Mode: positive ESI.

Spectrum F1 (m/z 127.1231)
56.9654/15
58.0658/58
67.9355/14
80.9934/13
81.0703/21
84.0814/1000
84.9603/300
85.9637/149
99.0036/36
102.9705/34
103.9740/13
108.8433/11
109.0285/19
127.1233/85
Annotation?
C7H15N2+; most likely C7H14N2 as [M+H]+. No structure assigned. Elutes at 163 s.
Peak formulas, by exact mass: 58.0658 = C3H8N+ loss of C4H7N; 84.0814 = C5H10N+ loss of C2H5N; 127.1233 = precursor

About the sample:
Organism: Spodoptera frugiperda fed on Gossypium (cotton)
MS platform: Q Exactive
Preparation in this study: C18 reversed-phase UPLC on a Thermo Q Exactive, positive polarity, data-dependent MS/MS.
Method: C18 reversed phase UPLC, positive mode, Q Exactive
Material: larval midgut content
Data set: Massive Cotton pos gutcontent faeces
Accession: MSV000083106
